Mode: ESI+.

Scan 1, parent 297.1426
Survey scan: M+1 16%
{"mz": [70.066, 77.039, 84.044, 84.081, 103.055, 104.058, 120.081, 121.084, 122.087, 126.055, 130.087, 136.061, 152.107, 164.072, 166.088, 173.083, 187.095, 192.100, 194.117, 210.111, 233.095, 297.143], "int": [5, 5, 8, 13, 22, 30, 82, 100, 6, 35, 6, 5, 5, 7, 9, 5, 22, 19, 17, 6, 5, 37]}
Ion formula probably C14H21N2O5+. Confidence 0.51. It comes off at 2.1 min. Collision energy 15.
Peak formulas, by exact mass: m/z 297.143 C14H21N2O5+ precursor; m/z 210.111 C11H16NO3+ (loss of C3H5NO2); m/z 194.117 C11H16NO2+ (loss of C3H5NO3); m/z 192.100 C11H14NO2+ (loss of C3H7NO3); m/z 152.107 C9H14NO+ (loss of C5H7NO4); m/z 136.061 C4H10NO4+ (loss of C10H11NO); m/z 130.087 C6H12NO2+ (loss of C8H9NO3); m/z 126.055 C6H8NO2+ (loss of C8H13NO3); m/z 120.081 C8H10N+ (loss of C6H11NO5); m/z 103.055 C8H7+ (loss of C6H14N2O5); m/z 84.081 C5H10N+; m/z 84.044 C4H6NO+; m/z 77.039 C6H5+; m/z 70.066 C4H8N+

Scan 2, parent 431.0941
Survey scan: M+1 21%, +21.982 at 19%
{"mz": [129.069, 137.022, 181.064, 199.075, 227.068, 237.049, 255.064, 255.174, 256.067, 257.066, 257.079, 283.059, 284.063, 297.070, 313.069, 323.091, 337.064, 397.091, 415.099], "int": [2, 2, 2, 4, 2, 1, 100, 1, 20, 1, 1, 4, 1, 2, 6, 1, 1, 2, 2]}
Ion C21H19O10+, likely [M+H]+ of C21H18O10; structure open. Likely class: Isoflavonoids. Confidence 0.83. It comes off at 2.5 min. Collision energy 15.
Possible structures for C21H18O10 [M+H]+ (probability): daidzein-7-o-glucuronide, O=C(O)C1OC(Oc2ccc3c(=O)c(-c4ccc(O)cc4)coc3c2)C(O)C(O)C1O: 49%; Daidzein 4'-O-glucuronide, O=C(O)C1OC(Oc2ccc(-c3coc4cc(O)ccc4c3=O)cc2)C(O)C(O)C1O: 6%; other: 45%
Peak formulas, by exact mass: m/z 313.069 C17H13O6+ (loss of C4H6O4); m/z 283.059 C16H11O5+ (loss of C5H8O5); m/z 255.064 C15H11O4+ (loss of C6H8O6); m/z 199.075 C13H11O2+

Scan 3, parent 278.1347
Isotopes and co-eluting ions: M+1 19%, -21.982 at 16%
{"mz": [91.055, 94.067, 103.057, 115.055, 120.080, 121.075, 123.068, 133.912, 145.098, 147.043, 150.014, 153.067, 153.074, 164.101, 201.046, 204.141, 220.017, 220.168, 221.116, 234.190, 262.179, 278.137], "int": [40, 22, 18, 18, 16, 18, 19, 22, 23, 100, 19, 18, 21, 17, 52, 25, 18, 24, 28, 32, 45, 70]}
Fragments with one fitting formula: 120.080 C8H10N+, 91.055 C7H7+. Often a marker: 120.080 (phenylalanine immonium), 91.055 (benzyl or tropylium); isomers are possible. It comes off at 3.9 min. Collision energy 15.

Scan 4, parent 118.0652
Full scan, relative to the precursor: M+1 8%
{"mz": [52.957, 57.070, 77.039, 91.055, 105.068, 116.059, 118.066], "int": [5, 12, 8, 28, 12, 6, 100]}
Ion formula probably C8H8N+. May be an in-source fragment. Confidence 0.83. It comes off at 3.3 min. Collision energy 15.
Peak formulas, by exact mass: m/z 118.066 C8H8N+ precursor; m/z 91.055 C7H7+ (loss of HCN); m/z 77.039 C6H5+ (loss of C2H3N)

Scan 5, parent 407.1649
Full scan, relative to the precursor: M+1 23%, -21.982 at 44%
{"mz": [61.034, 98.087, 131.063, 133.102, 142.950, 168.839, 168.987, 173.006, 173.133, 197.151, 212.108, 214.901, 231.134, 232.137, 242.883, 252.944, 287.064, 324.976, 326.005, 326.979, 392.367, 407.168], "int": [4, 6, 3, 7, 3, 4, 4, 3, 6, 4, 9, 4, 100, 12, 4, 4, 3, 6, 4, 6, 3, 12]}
Precursor loses C6H8O6 to 231.134. Fragments with one fitting formula: 173.133 C13H17+. It comes off at 4.8 min. Collision energy 15.

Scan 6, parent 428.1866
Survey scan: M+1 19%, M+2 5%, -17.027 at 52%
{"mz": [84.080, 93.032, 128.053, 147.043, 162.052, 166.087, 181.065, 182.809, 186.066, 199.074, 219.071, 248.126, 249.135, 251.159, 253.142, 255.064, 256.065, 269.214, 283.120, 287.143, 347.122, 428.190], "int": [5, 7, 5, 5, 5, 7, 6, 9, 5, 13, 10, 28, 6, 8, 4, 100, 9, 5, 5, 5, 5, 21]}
Composition C18H31NNaO9+; not identified further. This scan alone may not settle the call. Some main peaks are unassigned, so the spectrum may be mixed. It comes off at 2.4 min. Collision energy 15.

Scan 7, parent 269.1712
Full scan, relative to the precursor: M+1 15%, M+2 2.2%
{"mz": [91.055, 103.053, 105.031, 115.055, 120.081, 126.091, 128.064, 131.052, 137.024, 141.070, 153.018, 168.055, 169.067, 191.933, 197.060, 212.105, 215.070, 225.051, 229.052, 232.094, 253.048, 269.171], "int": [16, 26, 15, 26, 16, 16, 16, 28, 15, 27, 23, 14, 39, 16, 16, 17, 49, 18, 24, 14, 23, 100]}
Fragments with one fitting formula: 91.055 C7H7+. Often a marker: 91.055 (benzyl or tropylium); isomers are possible. It comes off at 3.9 min. Collision energy 15.

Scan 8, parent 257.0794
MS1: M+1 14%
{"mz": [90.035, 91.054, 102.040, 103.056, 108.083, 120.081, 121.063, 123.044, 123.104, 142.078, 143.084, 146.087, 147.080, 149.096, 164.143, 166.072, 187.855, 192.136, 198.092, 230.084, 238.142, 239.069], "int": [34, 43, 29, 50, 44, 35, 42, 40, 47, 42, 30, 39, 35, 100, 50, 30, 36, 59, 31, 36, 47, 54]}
Precursor loses H2O to 239.069. Fragments with one fitting formula: 120.081 C8H10N+, 90.035 C6H4N+. Often a marker: 120.081 (phenylalanine immonium); isomers are possible. It comes off at 2.7 min. Collision energy 15.

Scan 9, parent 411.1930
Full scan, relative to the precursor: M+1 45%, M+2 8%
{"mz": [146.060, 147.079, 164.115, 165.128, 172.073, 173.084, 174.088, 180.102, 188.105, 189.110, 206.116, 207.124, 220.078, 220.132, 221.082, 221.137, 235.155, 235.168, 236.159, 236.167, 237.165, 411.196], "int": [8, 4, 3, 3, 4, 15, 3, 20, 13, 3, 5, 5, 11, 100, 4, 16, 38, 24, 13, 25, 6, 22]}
Formula candidates: C20H31N2O5S+ (score 0.17, explains 95%). It comes off at 3.6 min. Collision energy 15.

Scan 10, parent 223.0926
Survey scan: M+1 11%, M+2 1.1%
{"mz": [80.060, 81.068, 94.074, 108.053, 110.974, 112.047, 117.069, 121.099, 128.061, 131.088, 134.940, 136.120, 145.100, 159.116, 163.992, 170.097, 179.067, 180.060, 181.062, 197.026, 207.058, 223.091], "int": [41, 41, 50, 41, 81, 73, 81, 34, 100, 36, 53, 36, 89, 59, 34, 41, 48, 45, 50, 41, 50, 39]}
Possibly a dimer of the ion at 112.047. It comes off at 4.6 min. Collision energy 15.

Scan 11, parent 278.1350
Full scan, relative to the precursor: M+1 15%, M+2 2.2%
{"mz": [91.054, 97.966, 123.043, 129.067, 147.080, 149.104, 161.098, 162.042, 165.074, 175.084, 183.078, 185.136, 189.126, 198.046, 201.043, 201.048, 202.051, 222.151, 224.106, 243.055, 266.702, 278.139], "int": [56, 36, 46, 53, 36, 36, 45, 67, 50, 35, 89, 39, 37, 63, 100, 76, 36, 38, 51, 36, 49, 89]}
Precursor loses 3 H2O to 224.106. Fragments with one fitting formula: 91.054 C7H7+. Often a marker: 91.054 (benzyl or tropylium); isomers are possible. It comes off at 3.7 min. Collision energy 15.

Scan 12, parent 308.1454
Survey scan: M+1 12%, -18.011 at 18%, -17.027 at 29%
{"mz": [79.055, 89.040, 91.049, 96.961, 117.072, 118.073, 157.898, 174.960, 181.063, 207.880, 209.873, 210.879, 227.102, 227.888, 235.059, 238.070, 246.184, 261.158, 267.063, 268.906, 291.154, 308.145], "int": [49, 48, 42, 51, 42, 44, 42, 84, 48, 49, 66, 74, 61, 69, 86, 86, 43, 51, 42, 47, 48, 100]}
Ion formula probably C14H23NNaO5+. Another ion of the same compound would help confirm this. Some main peaks are unassigned, so the spectrum may be mixed. It comes off at 4.9 min. Collision energy 15.

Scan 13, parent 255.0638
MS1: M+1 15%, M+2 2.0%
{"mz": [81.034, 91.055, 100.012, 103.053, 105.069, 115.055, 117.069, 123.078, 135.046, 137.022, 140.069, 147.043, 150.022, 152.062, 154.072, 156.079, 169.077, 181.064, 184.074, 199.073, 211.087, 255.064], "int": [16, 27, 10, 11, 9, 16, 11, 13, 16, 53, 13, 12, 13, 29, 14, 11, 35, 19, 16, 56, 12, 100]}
Precursor loses C2H2O3 to 181.064. Fragments with one fitting formula: 117.069 C9H9+, 115.055 C9H7+, 91.055 C7H7+. Often a marker: 91.055 (benzyl or tropylium); isomers are possible. It comes off at 2.5 min. Collision energy 15.

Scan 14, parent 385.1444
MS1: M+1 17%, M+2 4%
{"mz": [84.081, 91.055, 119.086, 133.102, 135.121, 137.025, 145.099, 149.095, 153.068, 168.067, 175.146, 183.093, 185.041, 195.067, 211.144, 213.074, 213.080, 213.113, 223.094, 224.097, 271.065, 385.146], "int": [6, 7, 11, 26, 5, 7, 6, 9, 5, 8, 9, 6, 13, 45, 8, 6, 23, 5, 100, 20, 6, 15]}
Precursor loses C6H10O5 to 223.094. Fragments with one fitting formula: 133.102 C10H13+, 119.086 C9H11+, 91.055 C7H7+, 84.081 C5H10N+. It comes off at 3.0 min. Collision energy 15.

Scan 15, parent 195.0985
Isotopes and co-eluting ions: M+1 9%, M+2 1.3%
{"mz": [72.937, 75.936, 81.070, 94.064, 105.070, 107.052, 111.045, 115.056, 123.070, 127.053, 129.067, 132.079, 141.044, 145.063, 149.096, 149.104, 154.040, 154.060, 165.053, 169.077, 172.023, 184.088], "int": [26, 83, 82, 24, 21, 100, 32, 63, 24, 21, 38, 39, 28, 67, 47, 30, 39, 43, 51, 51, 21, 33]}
Fragments with one fitting formula: 81.070 C6H9+. It comes off at 4.1 min. Collision energy 15.

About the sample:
MS platform: Waters SYNAPT G2-S
